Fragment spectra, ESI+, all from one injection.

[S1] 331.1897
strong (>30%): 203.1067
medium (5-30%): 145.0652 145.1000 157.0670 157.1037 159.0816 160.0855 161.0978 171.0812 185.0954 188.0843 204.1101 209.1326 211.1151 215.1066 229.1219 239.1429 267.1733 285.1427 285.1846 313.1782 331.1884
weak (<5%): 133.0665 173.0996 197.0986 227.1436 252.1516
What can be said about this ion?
Likely 15-Hydroxy-7-oxodehydroabietic acid, CC(C)(O)c1ccc2c(c1)C(=O)CC1C(C)(C(=O)O)CCCC21C or a close isomer (C20H26O4, [M+H]+). Observed at 274 s.
Chance of each structure for C20H26O4 [M+H]+: 15-Hydroxy-7-oxodehydroabietic acid, CC(C)(O)c1ccc2c(c1)C(=O)CC1C(C)(C(=O)O)CCCC21C, p=32%; other, p=68%
Peak formulas, by exact mass: 145.0652: C10H9O+ loss of C10H18O3; 159.0816: C11H11O+ loss of C9H16O3; 171.0812: C12H11O+ loss of C8H16O3; 203.1067: C13H15O2+ loss of C7H12O2; 209.1326: C16H17+ loss of C4H10O4; 215.1066: C14H15O2+ loss of C6H12O2; 227.1436: C16H19O+ loss of C4H8O3; 229.1219: C15H17O2+ loss of C5H10O2; 239.1429: C17H19O+ loss of C3H8O3; 285.1846: C19H25O2+ loss of CH2O2; 331.1884: C20H27O4+ (precursor)

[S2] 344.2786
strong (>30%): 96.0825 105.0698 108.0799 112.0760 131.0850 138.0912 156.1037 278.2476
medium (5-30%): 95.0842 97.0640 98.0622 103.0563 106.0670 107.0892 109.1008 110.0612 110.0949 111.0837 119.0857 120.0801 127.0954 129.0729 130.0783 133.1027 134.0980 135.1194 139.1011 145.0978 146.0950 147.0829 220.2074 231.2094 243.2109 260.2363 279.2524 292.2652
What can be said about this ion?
The ion is C19H38NO4+. A better scan would help confirm this. Observed at 297 s.

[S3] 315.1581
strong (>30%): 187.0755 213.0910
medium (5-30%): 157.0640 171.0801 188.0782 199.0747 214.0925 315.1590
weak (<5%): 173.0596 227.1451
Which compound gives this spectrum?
Tentatively CC(=O)c1ccc2c(c1)C(=O)CC1C(C)(C(=O)O)CCCC21C (C19H22O4, [M+H]+). Observed at 280 s.
Chance of each structure for C19H22O4 [M+H]+: CC(=O)c1ccc2c(c1)C(=O)CC1C(C)(C(=O)O)CCCC21C, p=60%; other, p=40%
Peak formulas, by exact mass: 171.0801: C12H11O+ loss of C7H12O3; 173.0596: C11H9O2+ loss of C8H14O2; 187.0755: C12H11O2+ loss of C7H12O2; 199.0747: C13H11O2+ loss of C6H12O2; 213.0910: C14H13O2+ loss of C5H10O2; 315.1590: C19H23O4+ (precursor)

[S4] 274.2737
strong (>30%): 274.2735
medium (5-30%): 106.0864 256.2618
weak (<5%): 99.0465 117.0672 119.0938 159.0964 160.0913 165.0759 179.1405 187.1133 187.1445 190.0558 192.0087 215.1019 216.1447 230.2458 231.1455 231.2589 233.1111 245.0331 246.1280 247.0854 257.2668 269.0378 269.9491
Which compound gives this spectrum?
Likely formula C16H35NO2 ([M+H]+, ion C16H36NO2+). Observed at 295 s.

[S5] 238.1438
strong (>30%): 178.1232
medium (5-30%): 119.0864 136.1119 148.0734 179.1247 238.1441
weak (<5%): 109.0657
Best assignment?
Likely formula C13H19NO3 ([M+H]+, ion C13H20NO3+). Observed at 276 s.
Peak formulas, by exact mass: 109.0657: C7H9O+ loss of C6H11NO2; 119.0864: C9H11+ loss of C4H9NO3; 136.1119: C9H14N+ loss of C4H6O3; 178.1232: C11H16NO+ loss of C2H4O2; 238.1441: C13H20NO3+ (precursor)

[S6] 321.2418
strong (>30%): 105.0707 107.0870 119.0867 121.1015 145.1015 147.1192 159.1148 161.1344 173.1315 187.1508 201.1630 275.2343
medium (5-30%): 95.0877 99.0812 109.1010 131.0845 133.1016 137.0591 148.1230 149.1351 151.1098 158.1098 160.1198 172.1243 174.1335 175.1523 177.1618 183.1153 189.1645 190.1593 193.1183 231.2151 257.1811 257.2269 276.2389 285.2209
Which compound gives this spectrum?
The ion is C20H33O3+. A better scan would help confirm this. Observed at 277 s.

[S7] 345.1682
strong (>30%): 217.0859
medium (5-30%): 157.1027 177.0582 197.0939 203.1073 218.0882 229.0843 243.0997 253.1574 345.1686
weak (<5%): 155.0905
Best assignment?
The ion is C20H25O5+. A better scan would help confirm this. Observed at 272 s.
Peak formulas, by exact mass: 203.1073: C13H15O2+ loss of C7H10O3; 217.0859: C13H13O3+ loss of C7H12O2; 345.1686: C20H25O5+ (precursor)

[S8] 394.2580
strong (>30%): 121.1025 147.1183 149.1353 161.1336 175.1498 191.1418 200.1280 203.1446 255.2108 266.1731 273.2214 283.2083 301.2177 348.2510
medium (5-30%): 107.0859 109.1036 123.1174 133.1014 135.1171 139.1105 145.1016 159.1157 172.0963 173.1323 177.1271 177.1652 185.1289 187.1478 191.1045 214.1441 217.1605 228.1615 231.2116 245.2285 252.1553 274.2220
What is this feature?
Likely formula C22H35NO5 ([M+H]+, ion C22H36NO5+). Observed at 293 s.

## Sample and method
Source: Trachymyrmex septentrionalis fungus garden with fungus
Acquired on: maXis
Study design: Fungus gardens of the ant Trachymyrmex septentrionalis colonized with the fungal strain JKS1884 were deconstructed into many sub-samples and extracted for metabolomics. The design maps chemistry across fungus garden pieces, with ants, blanks and standards as controls.
Material: fungus garden
Method: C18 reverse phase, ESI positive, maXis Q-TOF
Extract: dichloromethane-methanol 2:1
Strain: JKS1884
Data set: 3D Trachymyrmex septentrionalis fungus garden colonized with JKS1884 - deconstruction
